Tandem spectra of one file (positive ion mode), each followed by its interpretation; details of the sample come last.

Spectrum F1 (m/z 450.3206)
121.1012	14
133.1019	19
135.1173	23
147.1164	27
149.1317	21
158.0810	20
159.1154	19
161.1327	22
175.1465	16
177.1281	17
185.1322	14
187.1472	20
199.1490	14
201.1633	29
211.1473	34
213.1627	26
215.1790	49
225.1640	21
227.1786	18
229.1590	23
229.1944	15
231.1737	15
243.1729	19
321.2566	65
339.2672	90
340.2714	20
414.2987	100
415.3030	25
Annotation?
Likely Glycoursodeoxycholic acid, CC(CCC(=O)NCC(=O)O)C1CCC2C3C(O)CC4CC(O)CCC4(C)C3CCC12C (C26H43NO5, [M+H]+). It comes off at 5.4 min.
Possible structures for C26H43NO5 [M+H]+ (probability): Glycoursodeoxycholic acid, CC(CCC(=O)NCC(=O)O)C1CCC2C3C(O)CC4CC(O)CCC4(C)C3CCC12C 0.81; glycodeoxycholic acid, CC(CCC(=O)NCC(=O)O)C1CCC2C3CCC4CC(O)CCC4(C)C3CC(O)C12C 0.03; not listed 0.16
Peak formulas, by exact mass: 121.1012 C9H13+; 133.1019 C10H13+; 135.1173 C10H15+; 147.1164 C11H15+; 149.1317 C11H17+; 158.0810 C7H12NO3+; 161.1327 C12H17+; 177.1281 C12H17O+; 185.1322 C14H17+; 187.1472 C14H19+; 201.1633 C15H21+; 211.1473 C16H19+; 213.1627 C16H21+; 215.1790 C16H23+; 225.1640 C17H21+; 227.1786 C17H23+; 229.1590 C16H21O+; 229.1944 C17H25+; 231.1737 C16H23O+; 321.2566 C24H33+; 339.2672 C24H35O+; 414.2987 C26H40NO3+

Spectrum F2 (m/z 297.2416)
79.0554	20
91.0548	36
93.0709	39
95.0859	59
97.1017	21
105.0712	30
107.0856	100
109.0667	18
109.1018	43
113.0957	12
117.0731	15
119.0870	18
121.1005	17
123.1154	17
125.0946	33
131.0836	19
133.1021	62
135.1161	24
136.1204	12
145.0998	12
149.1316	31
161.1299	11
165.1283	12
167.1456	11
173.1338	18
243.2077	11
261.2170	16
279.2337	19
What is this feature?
Ion formula C18H33O3+; adduct and structure open. This scan alone may not settle the call. It comes off at 5.4 min.

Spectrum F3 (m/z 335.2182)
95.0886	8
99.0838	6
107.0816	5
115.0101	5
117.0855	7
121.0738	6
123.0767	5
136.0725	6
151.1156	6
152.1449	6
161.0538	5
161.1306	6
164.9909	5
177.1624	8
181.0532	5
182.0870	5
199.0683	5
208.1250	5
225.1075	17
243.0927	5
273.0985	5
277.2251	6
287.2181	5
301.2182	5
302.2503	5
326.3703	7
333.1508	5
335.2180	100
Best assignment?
Tentative composition C18H32NaO4+. This scan alone may not settle the call. It comes off at 5.6 min.

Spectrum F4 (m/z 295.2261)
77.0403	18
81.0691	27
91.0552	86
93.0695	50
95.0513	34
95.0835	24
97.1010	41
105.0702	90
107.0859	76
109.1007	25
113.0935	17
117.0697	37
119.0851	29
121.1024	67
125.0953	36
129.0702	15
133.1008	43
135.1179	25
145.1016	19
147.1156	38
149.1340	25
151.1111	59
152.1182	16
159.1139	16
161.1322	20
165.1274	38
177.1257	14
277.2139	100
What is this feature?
Ion formula C18H31O3+; adduct and structure open. It comes off at 5.8 min.
Possible structures for C18H30O3 [M+H]+ (probability): OPC-8, CCC=CCC1C(=O)CCC1CCCCCCCC(=O)O 0.22; not listed 0.78
Peak formulas, by exact mass: 81.0691 C6H9+; 93.0695 C7H9+; 97.1010 C7H13+; 105.0702 C8H9+; 107.0859 C8H11+; 109.1007 C8H13+; 117.0697 C9H9+; 119.0851 C9H11+; 125.0953 C8H13O+; 129.0702 C10H9+; 133.1008 C10H13+; 145.1016 C11H13+; 151.1111 C10H15O+; 161.1322 C12H17+; 165.1274 C11H17O+

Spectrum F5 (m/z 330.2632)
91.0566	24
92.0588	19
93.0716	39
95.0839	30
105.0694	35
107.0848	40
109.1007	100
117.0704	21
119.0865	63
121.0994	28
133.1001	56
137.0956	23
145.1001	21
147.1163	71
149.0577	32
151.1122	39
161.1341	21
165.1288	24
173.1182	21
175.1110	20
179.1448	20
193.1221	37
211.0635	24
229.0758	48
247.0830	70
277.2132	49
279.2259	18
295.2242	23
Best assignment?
Ion formula C18H36NO4+; adduct and structure open. This scan alone may not settle the call. It comes off at 5.8 min.

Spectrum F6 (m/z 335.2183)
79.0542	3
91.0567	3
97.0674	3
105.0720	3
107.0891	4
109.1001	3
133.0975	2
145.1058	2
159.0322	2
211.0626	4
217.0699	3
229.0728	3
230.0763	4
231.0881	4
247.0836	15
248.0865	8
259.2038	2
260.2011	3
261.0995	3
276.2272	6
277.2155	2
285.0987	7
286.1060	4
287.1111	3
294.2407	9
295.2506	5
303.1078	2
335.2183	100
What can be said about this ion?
Tentative composition C18H32NaO4+. Another ion of the same compound would help confirm this. It comes off at 5.8 min.

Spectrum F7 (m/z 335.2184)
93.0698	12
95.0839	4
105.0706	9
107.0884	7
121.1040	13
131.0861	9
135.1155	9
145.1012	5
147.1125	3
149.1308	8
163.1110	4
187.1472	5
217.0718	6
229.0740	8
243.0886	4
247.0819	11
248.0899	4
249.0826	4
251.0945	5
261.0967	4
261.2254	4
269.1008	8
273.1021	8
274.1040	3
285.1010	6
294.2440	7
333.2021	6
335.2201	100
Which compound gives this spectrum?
Tentative composition C18H32NaO4+. It comes off at 5.9 min.

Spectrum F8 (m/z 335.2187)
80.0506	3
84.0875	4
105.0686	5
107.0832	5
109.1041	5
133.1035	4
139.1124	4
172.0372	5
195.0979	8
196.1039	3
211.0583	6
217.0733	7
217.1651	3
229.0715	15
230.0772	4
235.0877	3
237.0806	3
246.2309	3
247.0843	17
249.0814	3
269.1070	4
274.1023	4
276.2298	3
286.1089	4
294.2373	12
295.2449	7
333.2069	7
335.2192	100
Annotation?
Tentative composition C18H32NaO4+. Another ion of the same compound would help confirm this. It comes off at 5.9 min.

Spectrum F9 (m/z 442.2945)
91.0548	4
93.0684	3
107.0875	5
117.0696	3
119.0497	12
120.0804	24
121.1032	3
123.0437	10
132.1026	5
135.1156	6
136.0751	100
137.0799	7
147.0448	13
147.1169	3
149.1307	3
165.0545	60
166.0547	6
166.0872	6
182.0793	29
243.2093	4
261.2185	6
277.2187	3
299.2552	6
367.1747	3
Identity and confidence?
Probably FA 18:3 amide of tyrosine, C27H39NO4, as [M+H]+. This scan alone may not settle the call. It comes off at 6.1 min.
Peak formulas, by exact mass: 119.0497 C8H7O+; 120.0804 C8H10N+; 123.0437 C7H7O2+; 132.1026 C6H14NO2+; 136.0751 C8H10NO+; 147.0448 C9H7O2+; 165.0545 C9H9O3+

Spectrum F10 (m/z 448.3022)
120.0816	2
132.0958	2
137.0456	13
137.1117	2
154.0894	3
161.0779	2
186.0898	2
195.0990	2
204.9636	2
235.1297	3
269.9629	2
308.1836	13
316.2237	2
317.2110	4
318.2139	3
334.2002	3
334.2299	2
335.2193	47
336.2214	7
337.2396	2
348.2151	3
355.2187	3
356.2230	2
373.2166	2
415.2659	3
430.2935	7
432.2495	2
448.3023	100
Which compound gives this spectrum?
Tentative composition C24H43NNaO5+. It comes off at 6.2 min.
Peak formulas, by exact mass: 120.0816 C8H10N+; 195.0990 C9H16NaO3+; 235.1297 C12H20NaO3+; 308.1836 C15H27NNaO4+; 316.2237 C18H31NNaO2+; 335.2193 C18H32NaO4+; 348.2151 C18H31NNaO4+; 430.2935 C24H41NNaO4+; 448.3023 precursor

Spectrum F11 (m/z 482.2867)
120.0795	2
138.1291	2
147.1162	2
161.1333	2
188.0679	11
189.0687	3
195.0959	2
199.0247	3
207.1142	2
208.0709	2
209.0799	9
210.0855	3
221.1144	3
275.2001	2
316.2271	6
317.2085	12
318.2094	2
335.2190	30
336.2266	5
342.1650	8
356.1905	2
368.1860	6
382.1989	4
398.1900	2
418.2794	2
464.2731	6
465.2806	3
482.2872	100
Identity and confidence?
C27H41NNaO5+; most likely C27H41NO5 as [M+Na]+. No structure assigned. Another ion of the same compound would help confirm this. It comes off at 6.2 min.
Peak formulas, by exact mass: 147.1162 C11H15+; 161.1333 C12H17+; 188.0679 C9H11NNaO2+; 209.0799 C11H13O4+; 221.1144 C11H18NaO3+; 275.2001 C18H27O2+; 316.2271 C20H30NO2+; 317.2085 C18H30NaO3+; 335.2190 C18H32NaO4+; 382.1989 C21H29NNaO4+; 482.2872 precursor

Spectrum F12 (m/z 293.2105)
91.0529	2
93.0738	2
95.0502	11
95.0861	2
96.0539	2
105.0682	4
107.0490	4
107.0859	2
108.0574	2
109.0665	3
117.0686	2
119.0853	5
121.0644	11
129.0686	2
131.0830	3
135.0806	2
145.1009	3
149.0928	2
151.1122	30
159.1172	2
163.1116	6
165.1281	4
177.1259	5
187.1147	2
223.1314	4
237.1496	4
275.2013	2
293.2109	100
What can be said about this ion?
Ion formula C18H29O3+; adduct and structure open. This scan alone may not settle the call. It comes off at 6.2 min.
Peak formulas, by exact mass: 95.0861 C7H11+; 107.0490 C7H7O+; 107.0859 C8H11+; 119.0853 C9H11+; 121.0644 C8H9O+; 135.0806 C9H11O+; 145.1009 C11H13+; 151.1122 C10H15O+; 159.1172 C12H15+; 163.1116 C11H15O+; 165.1281 C11H17O+; 275.2013 C18H27O2+; 293.2109 precursor

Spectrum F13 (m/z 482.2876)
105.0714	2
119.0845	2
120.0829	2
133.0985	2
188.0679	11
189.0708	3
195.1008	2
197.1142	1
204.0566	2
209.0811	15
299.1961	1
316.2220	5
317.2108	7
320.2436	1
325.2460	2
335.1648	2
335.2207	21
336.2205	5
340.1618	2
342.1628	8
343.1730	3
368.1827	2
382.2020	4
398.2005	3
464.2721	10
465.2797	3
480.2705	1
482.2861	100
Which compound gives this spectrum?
C27H41NNaO5+; most likely C27H41NO5 as [M+Na]+. No structure assigned. Likely class: Carboxylic acids and derivatives. Another ion of the same compound would help confirm this. It comes off at 6.2 min.
Peak formulas, by exact mass: 119.0845 C9H11+; 188.0679 C9H11NNaO2+; 195.1008 C11H15O3+; 197.1142 C9H18NaO3+; 209.0811 C11H13O4+; 317.2108 C20H29O3+; 320.2436 C16H34NO5+; 335.2207 C20H31O4+; 368.1827 C20H27NNaO4+; 482.2861 precursor

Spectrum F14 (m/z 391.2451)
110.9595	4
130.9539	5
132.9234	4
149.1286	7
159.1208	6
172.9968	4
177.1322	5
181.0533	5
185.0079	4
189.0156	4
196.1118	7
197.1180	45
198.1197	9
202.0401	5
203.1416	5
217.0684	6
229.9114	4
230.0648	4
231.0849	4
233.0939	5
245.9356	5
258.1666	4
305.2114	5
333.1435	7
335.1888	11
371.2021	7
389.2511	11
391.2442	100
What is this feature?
By mass alone: 149.1286 C6H17N2O2+. Formula: undetermined. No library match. It comes off at 6.3 min.

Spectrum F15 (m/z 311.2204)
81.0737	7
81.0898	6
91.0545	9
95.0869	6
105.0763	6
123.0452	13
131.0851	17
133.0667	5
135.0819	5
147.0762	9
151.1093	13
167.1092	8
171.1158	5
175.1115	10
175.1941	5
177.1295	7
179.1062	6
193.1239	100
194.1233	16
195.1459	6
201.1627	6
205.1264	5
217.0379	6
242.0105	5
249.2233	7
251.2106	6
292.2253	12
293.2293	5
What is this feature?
Tentative composition C18H31O4+. This scan alone may not settle the call. It comes off at 6.4 min.

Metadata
Organism: Mus musculus
MS platform: impact
Extract: methanol-water (1:1)
Material: caecum tissue
Method: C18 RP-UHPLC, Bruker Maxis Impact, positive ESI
Health: healthy
Dataset: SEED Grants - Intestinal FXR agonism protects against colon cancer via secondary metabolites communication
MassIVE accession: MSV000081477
